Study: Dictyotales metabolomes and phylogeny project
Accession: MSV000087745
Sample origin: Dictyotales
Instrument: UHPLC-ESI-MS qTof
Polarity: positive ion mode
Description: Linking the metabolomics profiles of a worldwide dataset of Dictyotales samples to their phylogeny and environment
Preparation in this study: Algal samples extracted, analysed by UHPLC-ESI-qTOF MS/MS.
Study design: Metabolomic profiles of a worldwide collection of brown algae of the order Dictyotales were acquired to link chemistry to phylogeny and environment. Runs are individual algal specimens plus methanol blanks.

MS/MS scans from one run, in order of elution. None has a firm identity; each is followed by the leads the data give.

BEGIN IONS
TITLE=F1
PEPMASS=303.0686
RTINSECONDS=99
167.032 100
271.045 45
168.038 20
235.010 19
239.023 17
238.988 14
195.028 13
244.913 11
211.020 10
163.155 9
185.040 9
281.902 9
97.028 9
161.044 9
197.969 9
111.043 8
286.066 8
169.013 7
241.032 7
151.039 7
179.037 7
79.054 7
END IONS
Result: Low-mass fragments fit 79.054 C6H7+.

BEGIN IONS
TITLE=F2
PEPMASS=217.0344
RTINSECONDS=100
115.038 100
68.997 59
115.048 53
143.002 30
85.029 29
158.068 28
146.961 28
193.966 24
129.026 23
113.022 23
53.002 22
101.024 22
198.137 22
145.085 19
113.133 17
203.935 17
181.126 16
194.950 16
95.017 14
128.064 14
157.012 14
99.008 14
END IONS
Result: Tentative composition C8H9O7+. A better scan would help confirm this. Some main peaks are unassigned, so the spectrum may be mixed.

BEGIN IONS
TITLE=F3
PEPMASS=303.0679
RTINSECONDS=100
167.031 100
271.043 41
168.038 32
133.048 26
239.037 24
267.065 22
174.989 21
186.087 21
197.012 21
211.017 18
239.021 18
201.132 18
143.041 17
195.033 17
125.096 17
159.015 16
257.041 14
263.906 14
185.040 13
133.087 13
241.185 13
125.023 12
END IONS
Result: Low-mass fragments fit 125.023 C6H5O3+.

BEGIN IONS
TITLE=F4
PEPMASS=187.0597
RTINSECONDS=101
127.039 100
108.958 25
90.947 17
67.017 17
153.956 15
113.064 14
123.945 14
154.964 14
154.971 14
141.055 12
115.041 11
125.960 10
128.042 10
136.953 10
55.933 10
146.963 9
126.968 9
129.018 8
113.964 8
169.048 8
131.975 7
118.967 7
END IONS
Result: Losses from the precursor: CH2O2 to 141.055, C2H4O2 to 127.039. C8H11O5+; most likely C8H10O5 as [M+H]+. No structure assigned. Some main peaks are unassigned, so the spectrum may be mixed.

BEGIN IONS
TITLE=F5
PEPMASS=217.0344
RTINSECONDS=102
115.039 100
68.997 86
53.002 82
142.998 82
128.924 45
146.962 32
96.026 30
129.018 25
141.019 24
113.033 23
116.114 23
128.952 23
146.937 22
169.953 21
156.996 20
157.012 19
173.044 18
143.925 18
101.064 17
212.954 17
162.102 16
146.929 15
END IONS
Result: Losses from the precursor: CO2 to 173.044, C2H4O2 to 157.012. Tentative composition C8H9O7+. A better scan would help confirm this. Some main peaks are unassigned, so the spectrum may be mixed.

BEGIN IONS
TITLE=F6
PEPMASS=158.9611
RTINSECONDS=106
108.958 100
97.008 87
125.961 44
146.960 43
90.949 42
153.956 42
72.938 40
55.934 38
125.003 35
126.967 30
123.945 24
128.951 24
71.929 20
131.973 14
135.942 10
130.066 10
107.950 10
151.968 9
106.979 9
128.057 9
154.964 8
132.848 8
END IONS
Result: Likely inorganic or metal-containing ion. Confidence 0.80.

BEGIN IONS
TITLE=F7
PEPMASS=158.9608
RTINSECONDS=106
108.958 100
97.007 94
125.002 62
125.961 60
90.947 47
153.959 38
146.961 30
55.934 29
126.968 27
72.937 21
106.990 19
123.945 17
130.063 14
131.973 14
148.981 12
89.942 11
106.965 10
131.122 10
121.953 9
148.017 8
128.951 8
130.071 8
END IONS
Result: Likely inorganic or metal-containing ion. Confidence 0.80.

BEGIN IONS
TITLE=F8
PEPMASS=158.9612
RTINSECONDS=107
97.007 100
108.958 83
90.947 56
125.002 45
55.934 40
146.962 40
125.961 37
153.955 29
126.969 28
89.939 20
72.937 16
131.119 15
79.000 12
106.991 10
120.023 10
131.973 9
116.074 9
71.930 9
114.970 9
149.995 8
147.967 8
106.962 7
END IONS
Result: Likely inorganic or metal-containing ion. Confidence 0.80.

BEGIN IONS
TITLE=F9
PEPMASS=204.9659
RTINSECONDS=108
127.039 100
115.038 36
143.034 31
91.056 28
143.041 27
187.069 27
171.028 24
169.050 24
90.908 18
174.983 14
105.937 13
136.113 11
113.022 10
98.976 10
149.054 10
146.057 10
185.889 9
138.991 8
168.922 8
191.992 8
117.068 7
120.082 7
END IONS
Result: No annotation.

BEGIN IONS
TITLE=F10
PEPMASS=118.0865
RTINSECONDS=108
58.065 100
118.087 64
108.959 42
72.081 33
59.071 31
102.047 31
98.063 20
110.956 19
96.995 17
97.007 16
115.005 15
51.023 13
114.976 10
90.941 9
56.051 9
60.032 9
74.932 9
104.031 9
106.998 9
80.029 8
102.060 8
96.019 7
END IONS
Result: Losses from the precursor: CH2O2 to 72.081, C2H4O2 to 58.065. Ion formula C5H12NO2+; adduct and structure open.

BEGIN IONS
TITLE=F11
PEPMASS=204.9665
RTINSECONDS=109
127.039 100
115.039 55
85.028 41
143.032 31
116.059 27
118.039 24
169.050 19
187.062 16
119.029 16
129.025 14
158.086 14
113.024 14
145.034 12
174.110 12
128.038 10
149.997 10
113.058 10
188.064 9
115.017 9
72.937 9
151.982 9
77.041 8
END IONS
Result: Unassigned.

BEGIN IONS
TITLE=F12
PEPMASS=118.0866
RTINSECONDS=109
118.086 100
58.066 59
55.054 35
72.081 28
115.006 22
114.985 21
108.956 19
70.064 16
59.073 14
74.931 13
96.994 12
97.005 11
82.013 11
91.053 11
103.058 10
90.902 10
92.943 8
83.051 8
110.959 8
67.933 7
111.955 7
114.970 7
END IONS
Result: Losses from the precursor: CH2O2 to 72.081, C2H4O2 to 58.066. Low-mass fragments fit 72.081 C4H10N+, 55.054 C4H7+.

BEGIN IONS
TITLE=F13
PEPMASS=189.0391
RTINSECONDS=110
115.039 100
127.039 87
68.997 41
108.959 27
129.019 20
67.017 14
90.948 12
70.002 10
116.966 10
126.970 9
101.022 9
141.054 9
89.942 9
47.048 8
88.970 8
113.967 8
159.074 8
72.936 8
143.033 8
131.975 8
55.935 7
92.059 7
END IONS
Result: Losses from the precursor: C2H4O2 to 129.019, C2H2O3 to 115.039. Fragment formulas: 127.039 C6H7O3+, 115.039 C5H7O3+. C7H9O6+; most likely C7H8O6 as [M+H]+. No structure assigned. Confidence 0.83.

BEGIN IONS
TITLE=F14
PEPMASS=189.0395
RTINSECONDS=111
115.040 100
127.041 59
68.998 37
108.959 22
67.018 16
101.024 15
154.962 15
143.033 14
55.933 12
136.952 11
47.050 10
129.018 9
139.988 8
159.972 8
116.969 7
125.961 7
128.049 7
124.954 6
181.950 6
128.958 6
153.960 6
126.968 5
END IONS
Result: Losses from the precursor: CH2O2 to 143.033, C2H2O3 to 115.040. Ion formula C7H9O6+; adduct and structure open. A better scan would help confirm this.

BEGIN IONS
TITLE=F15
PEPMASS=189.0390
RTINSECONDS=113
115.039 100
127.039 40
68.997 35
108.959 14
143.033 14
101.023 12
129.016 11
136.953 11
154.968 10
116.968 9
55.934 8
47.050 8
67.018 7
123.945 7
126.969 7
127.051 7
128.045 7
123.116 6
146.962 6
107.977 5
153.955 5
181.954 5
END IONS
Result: Losses from the precursor: CH2O2 to 143.033, C2H2O3 to 115.039. Peaks explained: 143.033 C6H7O4+, 127.039 C6H7O3+, 115.039 C5H7O3+, 68.997 C3HO2+. C7H9O6+; most likely C7H8O6 as [M+H]+. No structure assigned. Confidence 0.71.

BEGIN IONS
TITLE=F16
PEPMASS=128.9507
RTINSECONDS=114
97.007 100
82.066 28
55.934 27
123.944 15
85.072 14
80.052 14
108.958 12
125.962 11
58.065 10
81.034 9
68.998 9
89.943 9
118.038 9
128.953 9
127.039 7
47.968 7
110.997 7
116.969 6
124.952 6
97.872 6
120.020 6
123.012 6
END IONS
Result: Tentative composition C2H3Cl2O2+. A better scan would help confirm this. Some main peaks are unassigned, so the spectrum may be mixed.

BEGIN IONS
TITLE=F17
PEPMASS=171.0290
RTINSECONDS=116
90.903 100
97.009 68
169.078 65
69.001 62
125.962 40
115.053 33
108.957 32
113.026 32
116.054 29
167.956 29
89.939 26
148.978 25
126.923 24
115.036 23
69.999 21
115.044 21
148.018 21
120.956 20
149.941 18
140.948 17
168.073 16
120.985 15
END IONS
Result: Tentative composition C7H7O5+. Another ion of the same compound would help confirm this. Some main peaks are unassigned, so the spectrum may be mixed.

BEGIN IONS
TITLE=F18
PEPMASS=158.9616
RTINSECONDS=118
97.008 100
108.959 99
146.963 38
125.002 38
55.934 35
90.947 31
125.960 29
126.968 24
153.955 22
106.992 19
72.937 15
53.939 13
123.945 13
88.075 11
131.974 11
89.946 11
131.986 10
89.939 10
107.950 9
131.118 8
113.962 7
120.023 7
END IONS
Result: Likely inorganic or metal-containing ion. Confidence 0.80.

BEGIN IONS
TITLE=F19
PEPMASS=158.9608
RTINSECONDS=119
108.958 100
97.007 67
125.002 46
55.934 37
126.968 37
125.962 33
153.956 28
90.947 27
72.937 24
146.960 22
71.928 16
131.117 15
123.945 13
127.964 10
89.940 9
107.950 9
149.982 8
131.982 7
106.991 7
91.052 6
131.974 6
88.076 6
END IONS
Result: Likely inorganic or metal-containing ion. Confidence 0.80.

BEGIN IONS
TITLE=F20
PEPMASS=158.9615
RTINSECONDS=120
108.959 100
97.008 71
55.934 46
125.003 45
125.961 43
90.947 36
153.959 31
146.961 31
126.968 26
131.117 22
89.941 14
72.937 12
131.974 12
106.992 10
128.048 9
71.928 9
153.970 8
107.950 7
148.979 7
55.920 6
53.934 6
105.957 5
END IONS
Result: Likely inorganic or metal-containing ion. Confidence 0.80.

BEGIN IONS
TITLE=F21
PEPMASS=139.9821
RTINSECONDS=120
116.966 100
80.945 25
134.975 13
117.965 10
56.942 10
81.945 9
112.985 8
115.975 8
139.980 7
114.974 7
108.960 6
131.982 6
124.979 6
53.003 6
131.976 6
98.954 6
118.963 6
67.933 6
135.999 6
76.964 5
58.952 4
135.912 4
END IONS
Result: Likely inorganic or metal-containing ion. Confidence 0.65.

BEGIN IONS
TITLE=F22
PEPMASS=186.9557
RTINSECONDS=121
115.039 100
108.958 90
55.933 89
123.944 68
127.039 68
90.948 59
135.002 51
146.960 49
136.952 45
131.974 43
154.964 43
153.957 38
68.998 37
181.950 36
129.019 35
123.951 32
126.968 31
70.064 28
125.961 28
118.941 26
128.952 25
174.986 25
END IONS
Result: Likely inorganic or metal-containing ion. Confidence 0.65.
